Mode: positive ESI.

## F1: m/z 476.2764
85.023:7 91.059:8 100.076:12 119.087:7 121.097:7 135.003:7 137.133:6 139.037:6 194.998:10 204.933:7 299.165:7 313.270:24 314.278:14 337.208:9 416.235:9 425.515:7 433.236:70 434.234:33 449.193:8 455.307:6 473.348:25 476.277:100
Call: Composition C21H44NNaO7P+; not identified further. A better scan would help confirm this. Eluted at 5.9 min.

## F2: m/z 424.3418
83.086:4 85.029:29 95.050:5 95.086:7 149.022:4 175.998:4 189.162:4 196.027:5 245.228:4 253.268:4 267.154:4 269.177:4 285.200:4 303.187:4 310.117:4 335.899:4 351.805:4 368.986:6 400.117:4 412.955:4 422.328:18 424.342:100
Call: Best ion formula, uncertain: C25H46NO4+. Eluted at 5.9 min.

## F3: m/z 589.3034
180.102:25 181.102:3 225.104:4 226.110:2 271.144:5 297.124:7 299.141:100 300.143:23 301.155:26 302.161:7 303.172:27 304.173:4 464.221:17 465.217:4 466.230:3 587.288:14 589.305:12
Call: [M+H]+ of C33H40N4O6; a weak lead is C=CC1=C(C)C(Cc2[nH]c(Cc3[nH]c(C=C4NC(=O)C(C)=C4CC)c(C)c3CCC(=O)O)c(CCC(=O)O)c2C)NC1=O or something close to it. Eluted at 5.9 min.
Fragment ions: 180.102 C10H14NO2+; 271.144 C16H19N2O2+; 297.124 C17H17N2O3+; 301.155 C17H21N2O3+; 302.161 C14H24NO6+; 303.172 C17H23N2O3+; 465.217 C30H29N2O3+ (loss of C3H12N2O3); 589.305 C33H41N4O6+ precursor

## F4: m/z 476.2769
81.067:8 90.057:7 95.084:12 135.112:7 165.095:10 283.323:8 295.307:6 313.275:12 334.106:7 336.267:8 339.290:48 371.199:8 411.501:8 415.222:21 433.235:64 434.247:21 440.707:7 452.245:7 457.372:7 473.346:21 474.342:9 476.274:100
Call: Tentatively the lipid LPE 16:0 (C21H44NO7P, [M+Na]+). Eluted at 5.9 min.

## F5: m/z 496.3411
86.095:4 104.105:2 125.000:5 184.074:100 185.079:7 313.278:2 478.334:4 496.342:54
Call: Composition C24H51NO7P+; not identified further. A better scan would help confirm this. Eluted at 5.9 min.
Fragment ions: 125.000 C2H6O4P+; 184.074 C5H15NO4P+; 496.342 C24H51NO7P+ precursor

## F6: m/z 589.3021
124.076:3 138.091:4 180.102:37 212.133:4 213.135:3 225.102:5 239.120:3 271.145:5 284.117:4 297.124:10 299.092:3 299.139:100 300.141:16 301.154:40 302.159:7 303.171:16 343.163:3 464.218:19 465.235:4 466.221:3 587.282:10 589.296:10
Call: [M+H]+ of C33H40N4O6; a weak lead is C=CC1=C(C)C(Cc2[nH]c(Cc3[nH]c(C=C4NC(=O)C(C)=C4CC)c(C)c3CCC(=O)O)c(CCC(=O)O)c2C)NC1=O or something close to it. Class: Tetrapyrroles and derivatives. Eluted at 5.9 min.
Fragment ions: 180.102 C10H14NO2+; 225.102 C14H13N2O+; 271.145 C16H19N2O2+; 284.117 C19H14N3+; 297.124 C17H17N2O3+; 299.139 C17H19N2O3+; 301.154 C17H21N2O3+; 303.171 C17H23N2O3+; 464.218 C26H30N3O5+ (loss of C7H11NO); 589.296 C33H41N4O6+ precursor

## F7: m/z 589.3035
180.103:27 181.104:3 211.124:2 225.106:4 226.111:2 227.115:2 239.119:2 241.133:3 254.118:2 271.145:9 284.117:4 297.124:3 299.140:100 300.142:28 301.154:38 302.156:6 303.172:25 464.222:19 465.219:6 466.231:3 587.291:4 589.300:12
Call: [M+H]+ of C33H40N4O6; a weak lead is C=CC1=C(C)C(Cc2[nH]c(Cc3[nH]c(C=C4NC(=O)C(C)=C4CC)c(C)c3CCC(=O)O)c(CCC(=O)O)c2C)NC1=O or something close to it. Eluted at 5.9 min.
Fragment ions: 180.103 C10H14NO2+; 271.145 C16H19N2O2+; 299.140 C17H19N2O3+; 301.154 C17H21N2O3+; 465.219 C30H29N2O3+ (loss of C3H12N2O3); 589.300 C33H41N4O6+ precursor

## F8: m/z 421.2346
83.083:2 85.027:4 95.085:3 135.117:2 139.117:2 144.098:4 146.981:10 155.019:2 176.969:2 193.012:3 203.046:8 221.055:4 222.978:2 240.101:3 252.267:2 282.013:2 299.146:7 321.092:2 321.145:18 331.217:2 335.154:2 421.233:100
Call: [M+Na]+ of C18H39O7P; best candidate, uncertain: Tri(butoxyethyl)phosphate, CCCCOCCOP(=O)(OCCOCCCC)OCCOCCCC. Eluted at 5.9 min.

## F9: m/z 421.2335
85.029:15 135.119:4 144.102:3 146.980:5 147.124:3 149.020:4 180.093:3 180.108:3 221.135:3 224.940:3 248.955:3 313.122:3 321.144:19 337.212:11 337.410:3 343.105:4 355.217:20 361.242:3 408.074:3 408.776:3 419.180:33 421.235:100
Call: Composition C18H39NaO7P+; not identified further. A better scan would help confirm this. Eluted at 6.0 min.

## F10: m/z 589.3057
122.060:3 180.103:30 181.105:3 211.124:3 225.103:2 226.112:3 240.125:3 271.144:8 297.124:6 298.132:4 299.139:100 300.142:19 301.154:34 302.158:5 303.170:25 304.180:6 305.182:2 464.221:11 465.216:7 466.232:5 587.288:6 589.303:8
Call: [M+H]+ of C33H40N4O6; a weak lead is C=CC1=C(C)C(Cc2[nH]c(Cc3[nH]c(C=C4NC(=O)C(C)=C4CC)c(C)c3CCC(=O)O)c(CCC(=O)O)c2C)NC1=O or something close to it. Class: Tetrapyrroles and derivatives. Eluted at 6.0 min.
Fragment ions: 180.103 C10H14NO2+; 271.144 C16H19N2O2+; 297.124 C17H17N2O3+; 299.139 C17H19N2O3+; 301.154 C17H21N2O3+; 303.170 C17H23N2O3+; 304.180 C20H22N3+; 466.232 C26H32N3O5+ (loss of C7H9NO); 589.303 C33H41N4O6+ precursor

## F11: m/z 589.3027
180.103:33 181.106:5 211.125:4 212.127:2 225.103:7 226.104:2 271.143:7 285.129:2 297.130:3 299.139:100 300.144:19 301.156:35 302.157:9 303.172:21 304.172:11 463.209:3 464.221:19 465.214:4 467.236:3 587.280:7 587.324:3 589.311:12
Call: [M+H]+ of C33H40N4O6; a weak lead is C=CC1=C(C)C(Cc2[nH]c(Cc3[nH]c(C=C4NC(=O)C(C)=C4CC)c(C)c3CCC(=O)O)c(CCC(=O)O)c2C)NC1=O or something close to it. Eluted at 6.0 min.
Fragment ions: 180.103 C10H14NO2+; 225.103 C14H13N2O+; 271.143 C16H19N2O2+; 299.139 C17H19N2O3+; 304.172 C21H22NO+

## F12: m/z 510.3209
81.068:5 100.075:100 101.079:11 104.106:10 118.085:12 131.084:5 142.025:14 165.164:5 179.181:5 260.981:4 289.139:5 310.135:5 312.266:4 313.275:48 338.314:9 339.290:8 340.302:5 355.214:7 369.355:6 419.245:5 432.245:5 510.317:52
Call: Best ion formula, uncertain: C24H49NO8P+. A better scan would help confirm this. Eluted at 6.0 min.
Fragment ions: 100.075 C5H10NO+; 104.106 C5H14NO+; 118.085 C5H12NO2+; 165.164 C12H21+; 289.139 C10H26O7P+; 313.275 C19H37O3+ (loss of C5H12NO5P); 339.290 C21H39O3+ (loss of C3H10NO5P); 510.317 C24H49NO8P+ precursor
Chance of each structure for C24H48NO8P [M+H]+: CCCCCCCCCCCCCCCC(=O)OCC(O)COP(=O)(O)OCCNC(=O)CC 27%; something else 73%

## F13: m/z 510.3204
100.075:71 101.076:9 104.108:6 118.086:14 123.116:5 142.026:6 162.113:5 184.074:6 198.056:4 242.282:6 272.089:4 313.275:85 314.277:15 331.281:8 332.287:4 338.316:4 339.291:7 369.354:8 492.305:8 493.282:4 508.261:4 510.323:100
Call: Ion C24H49NO8P+, likely [M+H]+ of C24H48NO8P; structure open. Eluted at 6.0 min.
Fragment ions: 100.075 C5H10NO+; 104.108 C5H14NO+; 118.086 C5H12NO2+; 123.116 C9H15+; 142.026 C2H9NO4P+; 162.113 C7H16NO3+; 184.074 C5H15NO4P+; 198.056 C12H8NO2+; 272.089 C8H19NO7P+; 313.275 C19H37O3+ (loss of C5H12NO5P); 339.291 C21H39O3+ (loss of C3H10NO5P); 492.305 C24H47NO7P+ (loss of H2O); 510.323 C24H49NO8P+ precursor
Chance of each structure for C24H48NO8P [M+H]+: CCCCCCCCCCCCCCCC(=O)OCC(O)COP(=O)(O)OCCNC(=O)CC 38%; CCCCCCCCCCCCCCCC(=O)OCC(COP(=O)(O)OCC=NC)OC(C)O 5%; CCCCCCCCCCCCCCCC(=O)OCC(COP(=O)(O)OC=CNC)OC(C)O 4%; something else 53%

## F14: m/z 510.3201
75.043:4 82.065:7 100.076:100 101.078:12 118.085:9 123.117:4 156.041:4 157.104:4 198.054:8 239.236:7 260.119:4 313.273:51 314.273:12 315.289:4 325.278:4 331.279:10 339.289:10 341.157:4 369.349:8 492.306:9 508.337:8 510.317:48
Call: Best ion formula, uncertain: C24H49NO8P+. Class: Glycerophospholipids. Eluted at 6.0 min.
Fragment ions: 82.065 C5H8N+; 100.076 C5H10NO+; 239.236 C16H31O+; 313.273 C19H37O3+ (loss of C5H12NO5P); 315.289 C19H39O3+ (loss of C5H10NO5P); 339.289 C21H39O3+ (loss of C3H10NO5P); 492.306 C24H47NO7P+ (loss of H2O); 510.317 C24H49NO8P+ precursor
Chance of each structure for C24H48NO8P [M+H]+: CCCCCCCCCCCCCCCC(=O)OCC(O)COP(=O)(O)OCCNC(=O)CC 38%; something else 62%

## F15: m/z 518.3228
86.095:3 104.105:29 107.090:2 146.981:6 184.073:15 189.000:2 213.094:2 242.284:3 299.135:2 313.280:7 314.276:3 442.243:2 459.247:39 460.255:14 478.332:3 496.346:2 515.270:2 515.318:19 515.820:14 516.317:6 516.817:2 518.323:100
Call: Likely the lipid LPC 16:0 (C24H50NO7P, [M+Na]+). Eluted at 6.1 min.

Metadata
Organism: Homo sapiens
MS platform: impact
Material: feces
Method: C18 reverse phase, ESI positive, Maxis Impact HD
Extract: ethanol-water (9:1)
Time: day 2
Clinical group: healthy
Title: Malawi Legume Study
Keywords: Stool, metabolomics
MassIVE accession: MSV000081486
